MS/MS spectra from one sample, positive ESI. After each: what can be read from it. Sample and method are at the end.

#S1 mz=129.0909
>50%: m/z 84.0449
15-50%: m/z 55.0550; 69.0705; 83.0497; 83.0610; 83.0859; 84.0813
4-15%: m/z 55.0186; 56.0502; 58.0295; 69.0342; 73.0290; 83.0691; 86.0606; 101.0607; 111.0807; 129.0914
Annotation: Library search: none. No confident formula. Precursor loses CH2O2 to 83.0859, C2H6O to 83.0497, C4H8 to 73.0290, C2H4O2 to 69.0705. By mass alone: 111.0807 C7H11O+, 86.0606 C4H8NO+, 84.0813 C5H10N+, 84.0449 C4H6NO+, 83.0859 C6H11+, 83.0610 C4H7N2+, 83.0497 C5H7O+, 73.0290 C3H5O2+, 69.0705 C5H9+, 69.0342 C4H5O+, 58.0295 C2H4NO+, 56.0502 C3H6N+, 55.0550 C4H7+, 55.0186 C3H3O+. Commonly read as 84.0813 (lysine or pipecolate immonium), 84.0449 (glutamate or glutamine fragment), though other structures fit. Retention time: 0.2 min.

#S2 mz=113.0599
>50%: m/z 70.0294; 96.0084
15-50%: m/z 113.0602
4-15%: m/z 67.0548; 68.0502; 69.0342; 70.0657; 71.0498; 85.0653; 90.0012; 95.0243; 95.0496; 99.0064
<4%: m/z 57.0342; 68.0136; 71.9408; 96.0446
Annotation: Likely formula C6H8O2 ([M+H]+, ion C6H9O2+). Retention time: 1.1 min.

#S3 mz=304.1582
>50%: m/z 304.1573 [C14H26NO4S+ (precursor)]
15-50%: m/z 182.1540 [C11H20NO+]; 240.1412 [C13H22NOS+]; 286.1472 [C14H24NO3S+]
4-15%: m/z 56.0502 [C3H6N+]; 58.9958 [C2H3S+]; 67.0548 [C5H7+]; 69.0706 [C5H9+]; 70.0656 [C4H8N+]; 79.0548 [C6H7+]; 81.0703 [C6H9+]; 87.0267 [C4H7S+]; 93.0702 [C7H9+]; 95.0859 [C7H11+]; 97.0109 [C5H5S+]; 113.0598 [C6H9O2+]; 223.1149 [C13H19OS+]; 258.1526 [C13H24NO2S+]
Annotation: Likely formula C14H25NO4S ([M+H]+, ion C14H26NO4S+). Retention time: 2.4 min.

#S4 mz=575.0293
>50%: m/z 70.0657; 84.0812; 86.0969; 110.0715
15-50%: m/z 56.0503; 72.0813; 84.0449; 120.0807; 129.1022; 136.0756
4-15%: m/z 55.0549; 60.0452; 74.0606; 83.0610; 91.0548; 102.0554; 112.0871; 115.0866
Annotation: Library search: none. No confident formula. By mass alone: 120.0807 C8H10N+, 115.0866 C5H11N2O+, 112.0871 C5H10N3+, 110.0715 C5H8N3+, 102.0554 C4H8NO2+, 91.0548 C7H7+, 86.0969 C5H12N+, 84.0812 C5H10N+, 84.0449 C4H6NO+, 83.0610 C4H7N2+, 74.0606 C3H8NO+, 72.0813 C4H10N+, 70.0657 C4H8N+, 60.0452 C2H6NO+, 56.0503 C3H6N+, 55.0549 C4H7+. Commonly read as 120.0807 (phenylalanine immonium), 110.0715 (histidine immonium), 84.0812 (lysine or pipecolate immonium), though other structures fit. Retention time: 2.4 min.

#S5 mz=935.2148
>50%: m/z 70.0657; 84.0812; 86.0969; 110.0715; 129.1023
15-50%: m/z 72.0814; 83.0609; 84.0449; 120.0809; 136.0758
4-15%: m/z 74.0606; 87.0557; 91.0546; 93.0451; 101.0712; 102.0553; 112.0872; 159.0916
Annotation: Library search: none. No confident formula. By mass alone: 159.0916 C10H11N2+, 120.0809 C8H10N+, 112.0872 C5H10N3+, 110.0715 C5H8N3+, 102.0553 C4H8NO2+, 101.0712 C4H9N2O+, 93.0451 C5H5N2+, 91.0546 C7H7+, 87.0557 C3H7N2O+, 86.0969 C5H12N+, 84.0812 C5H10N+, 84.0449 C4H6NO+, 83.0609 C4H7N2+, 74.0606 C3H8NO+, 72.0814 C4H10N+, 70.0657 C4H8N+. Commonly read as 120.0809 (phenylalanine immonium), 110.0715 (histidine immonium), 86.0969 (leucine or isoleucine immonium), though other structures fit. Retention time: 2.4 min.

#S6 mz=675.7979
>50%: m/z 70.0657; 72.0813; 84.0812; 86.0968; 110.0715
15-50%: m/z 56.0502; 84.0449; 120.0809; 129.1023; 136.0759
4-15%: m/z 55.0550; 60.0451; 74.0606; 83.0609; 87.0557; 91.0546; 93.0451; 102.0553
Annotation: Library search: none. No confident formula. By mass alone: 136.0759 C8H10NO+, 120.0809 C8H10N+, 110.0715 C5H8N3+, 102.0553 C4H8NO2+, 93.0451 C5H5N2+, 91.0546 C7H7+, 87.0557 C3H7N2O+, 86.0968 C5H12N+, 84.0812 C5H10N+, 84.0449 C4H6NO+, 83.0609 C4H7N2+, 74.0606 C3H8NO+, 72.0813 C4H10N+, 70.0657 C4H8N+, 60.0451 C2H6NO+, 56.0502 C3H6N+, 55.0550 C4H7+. Commonly read as 136.0759 (tyrosine immonium), 120.0809 (phenylalanine immonium), 110.0715 (histidine immonium), though other structures fit. Retention time: 2.5 min.

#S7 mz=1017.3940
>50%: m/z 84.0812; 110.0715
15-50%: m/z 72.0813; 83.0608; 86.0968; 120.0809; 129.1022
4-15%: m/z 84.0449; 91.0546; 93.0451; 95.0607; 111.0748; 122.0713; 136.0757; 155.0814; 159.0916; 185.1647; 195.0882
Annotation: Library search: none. No confident formula. By mass alone: 159.0916 C10H11N2+, 122.0713 C6H8N3+, 120.0809 C8H10N+, 110.0715 C5H8N3+, 95.0607 C5H7N2+, 93.0451 C5H5N2+, 91.0546 C7H7+, 86.0968 C5H12N+, 84.0812 C5H10N+, 84.0449 C4H6NO+, 83.0608 C4H7N2+, 72.0813 C4H10N+. Commonly read as 120.0809 (phenylalanine immonium), 110.0715 (histidine immonium), 86.0968 (leucine or isoleucine immonium), though other structures fit. Retention time: 2.5 min.

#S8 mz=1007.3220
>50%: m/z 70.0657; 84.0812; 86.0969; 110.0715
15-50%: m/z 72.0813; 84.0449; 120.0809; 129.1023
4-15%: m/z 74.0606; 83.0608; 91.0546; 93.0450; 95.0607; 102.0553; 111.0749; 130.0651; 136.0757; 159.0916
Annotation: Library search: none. No confident formula. By mass alone: 159.0916 C10H11N2+, 130.0651 C9H8N+, 120.0809 C8H10N+, 110.0715 C5H8N3+, 102.0553 C4H8NO2+, 95.0607 C5H7N2+, 93.0450 C5H5N2+, 91.0546 C7H7+, 86.0969 C5H12N+, 84.0812 C5H10N+, 84.0449 C4H6NO+, 83.0608 C4H7N2+, 74.0606 C3H8NO+, 72.0813 C4H10N+, 70.0657 C4H8N+. Commonly read as 120.0809 (phenylalanine immonium), 110.0715 (histidine immonium), 86.0969 (leucine or isoleucine immonium), though other structures fit. Retention time: 2.5 min.

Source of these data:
Mass spectrometer: Q Exactive Plus
Preparation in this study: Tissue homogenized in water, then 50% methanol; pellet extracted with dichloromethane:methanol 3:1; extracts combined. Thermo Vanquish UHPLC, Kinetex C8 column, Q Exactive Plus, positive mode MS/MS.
Run type: pooled QC
Method: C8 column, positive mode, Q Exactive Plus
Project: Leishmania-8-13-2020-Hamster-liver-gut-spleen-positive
